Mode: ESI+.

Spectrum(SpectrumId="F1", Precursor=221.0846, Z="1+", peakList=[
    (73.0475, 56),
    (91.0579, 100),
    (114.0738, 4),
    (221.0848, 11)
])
Reads as metal adduct ion. (p = 0.97). RT 16.7 min.

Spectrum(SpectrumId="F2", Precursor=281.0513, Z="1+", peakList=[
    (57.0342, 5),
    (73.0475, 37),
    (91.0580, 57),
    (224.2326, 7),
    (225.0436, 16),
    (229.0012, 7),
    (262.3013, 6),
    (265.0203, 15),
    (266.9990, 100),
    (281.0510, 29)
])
Reads as siloxane background ion. (p = 0.95). RT 17.1 min.

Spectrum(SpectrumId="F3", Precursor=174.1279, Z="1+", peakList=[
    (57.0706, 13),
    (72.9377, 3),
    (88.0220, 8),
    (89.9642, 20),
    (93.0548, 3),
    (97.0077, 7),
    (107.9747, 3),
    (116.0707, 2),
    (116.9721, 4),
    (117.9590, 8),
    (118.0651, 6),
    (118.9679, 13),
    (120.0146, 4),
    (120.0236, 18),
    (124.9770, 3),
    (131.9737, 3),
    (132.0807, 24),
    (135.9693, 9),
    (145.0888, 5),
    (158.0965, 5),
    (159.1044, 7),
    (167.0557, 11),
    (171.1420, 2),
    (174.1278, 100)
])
The ion is C12H16N+. RT 16.8 min.

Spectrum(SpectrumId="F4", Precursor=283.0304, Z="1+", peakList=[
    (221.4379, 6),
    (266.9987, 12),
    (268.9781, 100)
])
Reads as inorganic or metal-containing ion. (p = 0.80). RT 17.1 min.

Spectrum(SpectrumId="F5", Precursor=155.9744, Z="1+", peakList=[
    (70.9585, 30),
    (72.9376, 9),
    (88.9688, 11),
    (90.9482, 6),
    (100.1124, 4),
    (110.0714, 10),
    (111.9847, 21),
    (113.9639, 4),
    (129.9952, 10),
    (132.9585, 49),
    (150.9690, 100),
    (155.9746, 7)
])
Reads as inorganic or metal-containing ion. (p = 0.80). RT 16.8 min.

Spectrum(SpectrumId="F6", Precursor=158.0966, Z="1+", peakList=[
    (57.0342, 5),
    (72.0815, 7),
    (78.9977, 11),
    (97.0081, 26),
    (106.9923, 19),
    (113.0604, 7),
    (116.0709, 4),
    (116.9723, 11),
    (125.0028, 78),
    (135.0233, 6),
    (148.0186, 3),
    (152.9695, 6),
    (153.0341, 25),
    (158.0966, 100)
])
Ion formula probably C11H12N+. Possibly formed in the source. Some main peaks are unassigned, so the spectrum may be mixed. RT 16.8 min.

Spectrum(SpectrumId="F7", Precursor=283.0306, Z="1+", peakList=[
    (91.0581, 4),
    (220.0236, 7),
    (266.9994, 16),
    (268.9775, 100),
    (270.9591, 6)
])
Reads as inorganic or metal-containing ion. (p = 0.80). RT 17.3 min.

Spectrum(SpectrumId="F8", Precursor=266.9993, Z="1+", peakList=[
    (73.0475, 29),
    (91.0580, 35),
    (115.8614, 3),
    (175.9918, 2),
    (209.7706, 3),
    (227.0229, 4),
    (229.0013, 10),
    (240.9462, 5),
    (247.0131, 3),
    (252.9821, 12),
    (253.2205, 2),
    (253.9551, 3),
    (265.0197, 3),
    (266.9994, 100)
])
Reads as metal adduct ion. (p = 0.59). RT 17.2 min.

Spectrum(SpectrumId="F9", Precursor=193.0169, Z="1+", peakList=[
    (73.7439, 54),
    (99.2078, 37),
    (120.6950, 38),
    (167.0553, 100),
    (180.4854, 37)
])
Reads as siloxane background ion. A better scan would help confirm this. (p = 0.93). RT 16.5 min.

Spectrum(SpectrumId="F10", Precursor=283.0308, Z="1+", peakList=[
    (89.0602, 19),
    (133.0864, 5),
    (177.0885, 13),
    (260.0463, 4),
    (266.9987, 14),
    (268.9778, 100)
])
Reads as inorganic or metal-containing ion. A better scan would help confirm this. (p = 0.78). RT 16.9 min.

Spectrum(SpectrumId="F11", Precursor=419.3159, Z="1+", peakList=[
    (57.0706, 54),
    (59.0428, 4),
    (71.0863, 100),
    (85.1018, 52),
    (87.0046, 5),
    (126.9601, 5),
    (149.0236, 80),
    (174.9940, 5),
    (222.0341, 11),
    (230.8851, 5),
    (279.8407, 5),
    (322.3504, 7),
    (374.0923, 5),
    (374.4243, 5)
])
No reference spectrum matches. Formula: undetermined. Small ions: 149.0236 C8H5O3+, 85.1018 C6H13+, 71.0863 C5H11+. Possible markers: 149.0236 (phthalate). RT 17.0 min.

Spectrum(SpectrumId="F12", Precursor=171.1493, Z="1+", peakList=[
    (55.0550, 15, "C4H7+ (loss of C5H12N2O)"),
    (69.0704, 5, "C5H9+ (loss of C4H10N2O)"),
    (72.0451, 90, "C3H6NO+ (loss of C6H13N)"),
    (72.9376, 5),
    (83.0861, 30, "C6H11+ (loss of C3H8N2O)"),
    (89.0715, 100, "C3H9N2O+ (loss of C6H10)"),
    (116.9723, 6),
    (125.0602, 5),
    (147.9684, 12),
    (164.9847, 5),
    (165.9809, 7),
    (165.9868, 5),
    (171.1494, 90, "C9H19N2O+ precursor")
])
Likely formula C9H18N2O ([M+H]+, ion C9H19N2O+). (p = 0.85). RT 16.8 min.
Ranked candidates for C9H18N2O [M+H]+: 3-Cyclohexyl-1,1-dimethylurea, CN(C)C(=O)NC1CCCCC1, p=0.26 | none of these, p=0.74

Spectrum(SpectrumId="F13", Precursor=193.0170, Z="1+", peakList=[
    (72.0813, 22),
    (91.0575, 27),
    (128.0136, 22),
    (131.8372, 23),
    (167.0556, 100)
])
Reads as siloxane background ion. A better scan would help confirm this. (p = 0.93). RT 17.3 min.

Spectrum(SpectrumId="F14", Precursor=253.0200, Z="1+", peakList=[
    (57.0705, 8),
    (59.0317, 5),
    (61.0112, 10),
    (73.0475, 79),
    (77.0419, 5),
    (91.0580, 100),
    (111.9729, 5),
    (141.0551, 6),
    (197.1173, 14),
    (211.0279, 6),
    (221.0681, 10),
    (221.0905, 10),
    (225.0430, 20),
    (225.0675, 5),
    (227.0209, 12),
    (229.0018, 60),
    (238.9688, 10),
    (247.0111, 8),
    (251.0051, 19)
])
Likely iron adduct ion: FeC7H17O4S+. (p = 0.92). RT 17.0 min.

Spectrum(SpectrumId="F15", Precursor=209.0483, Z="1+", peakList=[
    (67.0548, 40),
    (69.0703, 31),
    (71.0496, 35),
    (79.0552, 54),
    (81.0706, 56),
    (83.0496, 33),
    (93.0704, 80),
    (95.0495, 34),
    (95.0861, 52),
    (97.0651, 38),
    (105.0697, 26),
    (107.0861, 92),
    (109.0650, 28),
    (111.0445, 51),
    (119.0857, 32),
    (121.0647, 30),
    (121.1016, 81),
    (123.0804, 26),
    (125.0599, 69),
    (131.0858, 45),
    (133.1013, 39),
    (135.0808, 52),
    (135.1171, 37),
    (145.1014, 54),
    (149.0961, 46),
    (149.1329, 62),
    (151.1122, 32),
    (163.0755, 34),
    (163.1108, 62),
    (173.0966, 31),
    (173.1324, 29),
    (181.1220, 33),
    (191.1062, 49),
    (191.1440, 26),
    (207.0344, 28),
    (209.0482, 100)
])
Reads as siloxane background ion. A better scan would help confirm this. (p = 0.93). RT 16.9 min.

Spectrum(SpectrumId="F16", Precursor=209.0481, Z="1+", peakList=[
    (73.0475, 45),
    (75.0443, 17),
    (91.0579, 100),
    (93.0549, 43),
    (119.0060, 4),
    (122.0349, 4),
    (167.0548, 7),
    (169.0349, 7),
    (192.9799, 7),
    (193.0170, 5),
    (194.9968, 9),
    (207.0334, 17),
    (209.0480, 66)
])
Reads as metal adduct ion. (p = 0.97). RT 17.3 min.

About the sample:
Instrument: Q Exactive HF
Preparation in this study: Methanol extract or standards injected on Kinetex C18 micro-flow column (150x1 mm) with water/acetonitrile 0.1% formic acid gradient; post-column ammonium acetate make-up and chymotrypsin infusion; Q Exactive HF, positive mode.
Run type: pooled QC
Method: native setup
Study: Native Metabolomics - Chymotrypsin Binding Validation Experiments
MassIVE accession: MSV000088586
